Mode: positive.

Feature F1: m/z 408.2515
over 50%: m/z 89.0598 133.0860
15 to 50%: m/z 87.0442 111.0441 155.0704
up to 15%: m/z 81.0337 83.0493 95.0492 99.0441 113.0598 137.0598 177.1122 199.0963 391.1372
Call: By mass alone: 155.0704 C8H11O3+, 137.0598 C8H9O2+, 133.0860 C6H13O3+, 113.0598 C6H9O2+, 111.0441 C6H7O2+, 99.0441 C5H7O2+, 95.0492 C6H7O+, 89.0598 C4H9O2+, 87.0442 C4H7O2+, 83.0493 C5H7O+, 81.0337 C5H5O+. Candidate ion formulas, none certain: C19H39NO6P+ (score 0.11, explains 90%). Retention time: 4.5 min.

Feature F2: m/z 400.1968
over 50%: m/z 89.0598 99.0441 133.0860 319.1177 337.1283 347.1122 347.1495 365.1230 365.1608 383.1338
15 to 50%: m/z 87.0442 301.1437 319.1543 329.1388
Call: Ion C19H30NO8+, likely [M+NH4]+ of C19H26O8; structure open. Retention time: 4.6 min.
Fragment ions: 87.0442 C4H7O2+ | 89.0598 C4H9O2+ | 99.0441 C5H7O2+ | 133.0860 C6H13O3+ | 301.1437 C18H21O4+ (loss of CH9NO4) | 319.1177 C17H19O6+ (loss of C2H11NO2) | 319.1543 C18H23O5+ (loss of CH7NO3) | 329.1388 C19H21O5+ (loss of H9NO3) | 337.1283 C17H21O7+ (loss of C2H9NO) | 347.1495 C19H23O6+ (loss of 2 H2O + NH3) | 365.1608 C19H25O7+ (loss of H2O + NH3)

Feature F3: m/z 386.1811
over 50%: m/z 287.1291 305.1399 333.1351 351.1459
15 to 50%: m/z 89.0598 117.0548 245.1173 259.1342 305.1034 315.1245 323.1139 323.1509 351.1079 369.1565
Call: Ion C18H28NO8+, likely [M+NH4]+ of C18H24O8; structure open. Retention time: 4.6 min.

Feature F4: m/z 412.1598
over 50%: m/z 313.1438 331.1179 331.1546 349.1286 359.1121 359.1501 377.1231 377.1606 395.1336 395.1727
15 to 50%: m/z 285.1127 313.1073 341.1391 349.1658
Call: Ion C19H26NO9+, likely [M+NH4]+ of C19H22O9; structure open. Retention time: 4.6 min.
Fragment ions: 285.1127 C17H17O4+ | 313.1073 C18H17O5+ (loss of CH9NO4) | 331.1179 C18H19O6+ (loss of CH7NO3) | 349.1286 C18H21O7+ (loss of CH5NO2) | 359.1121 C19H19O7+ (loss of 2 H2O + NH3) | 377.1231 C19H21O8+ (loss of H2O + NH3) | 395.1336 C19H23O9+ (loss of NH3)

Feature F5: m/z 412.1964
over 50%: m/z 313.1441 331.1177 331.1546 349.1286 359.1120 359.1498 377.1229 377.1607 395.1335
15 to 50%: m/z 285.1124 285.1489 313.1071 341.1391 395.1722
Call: Ion C20H30NO8+, likely [M+NH4]+ of C20H26O8; structure open. Retention time: 4.6 min.
Fragment ions: 285.1124 C17H17O4+ | 285.1489 C18H21O3+ | 313.1071 C18H17O5+ (loss of C2H13NO3) | 313.1441 C19H21O4+ (loss of CH9NO4) | 331.1177 C18H19O6+ (loss of C2H11NO2) | 331.1546 C19H23O5+ (loss of CH7NO3) | 341.1391 C20H21O5+ (loss of H9NO3) | 349.1286 C18H21O7+ (loss of C2H9NO) | 359.1498 C20H23O6+ (loss of 2 H2O + NH3) | 377.1607 C20H25O7+ (loss of H2O + NH3)

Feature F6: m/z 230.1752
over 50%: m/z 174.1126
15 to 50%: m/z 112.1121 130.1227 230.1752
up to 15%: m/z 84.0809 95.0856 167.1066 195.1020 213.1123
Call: Likely Icaridin, CCC(C)OC(=O)N1CCCCC1CCO (C12H23NO3, [M+H]+). Retention time: 4.7 min.
Fragment ions: 112.1121 C7H14N+ | 130.1227 C7H16NO+ | 174.1126 C8H16NO3+ (loss of C4H8) | 230.1752 precursor
Candidates for C12H23NO3 [M+H]+, with the chance of each: Icaridin, CCC(C)OC(=O)N1CCCCC1CCO, p=0.81 | other, p=0.19

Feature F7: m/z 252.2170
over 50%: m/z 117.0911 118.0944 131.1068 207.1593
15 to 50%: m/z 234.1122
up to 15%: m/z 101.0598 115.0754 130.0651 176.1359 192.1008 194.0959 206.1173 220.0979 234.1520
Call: Ion C12H30NO4+, likely [M+NH4]+ of C12H26O4; structure open. Retention time: 4.7 min.
Fragment ions: 101.0598 C5H9O2+ | 115.0754 C6H11O2+ | 117.0911 C6H13O2+ | 131.1068 C7H15O2+ | 207.1593 C10H23O4+ (loss of C2H7N)

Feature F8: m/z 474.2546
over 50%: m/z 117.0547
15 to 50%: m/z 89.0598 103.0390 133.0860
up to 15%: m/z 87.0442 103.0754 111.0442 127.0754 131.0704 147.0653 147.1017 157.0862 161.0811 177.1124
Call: [M+NH4]+ of C19H36O12; a weak lead is COC(=O)COCCOCCOCCOCCOCCOCCOCCOCC(=O)O or something close to it. Retention time: 4.7 min.
Fragment ions: 87.0442 C4H7O2+ | 89.0598 C4H9O2+ | 103.0390 C4H7O3+ | 103.0754 C5H11O2+ | 117.0547 C5H9O3+ | 127.0754 C7H11O2+ | 133.0860 C6H13O3+ | 147.0653 C6H11O4+ | 161.0811 C7H13O4+
Candidates for C19H36O12 [M+NH4]+, with the chance of each: COC(=O)COCCOCCOCCOCCOCCOCCOCCOCC(=O)O, p=0.21 | other, p=0.79

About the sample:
Source given for the study: environmental samples
Mass spectrometer: Q Exactive
Study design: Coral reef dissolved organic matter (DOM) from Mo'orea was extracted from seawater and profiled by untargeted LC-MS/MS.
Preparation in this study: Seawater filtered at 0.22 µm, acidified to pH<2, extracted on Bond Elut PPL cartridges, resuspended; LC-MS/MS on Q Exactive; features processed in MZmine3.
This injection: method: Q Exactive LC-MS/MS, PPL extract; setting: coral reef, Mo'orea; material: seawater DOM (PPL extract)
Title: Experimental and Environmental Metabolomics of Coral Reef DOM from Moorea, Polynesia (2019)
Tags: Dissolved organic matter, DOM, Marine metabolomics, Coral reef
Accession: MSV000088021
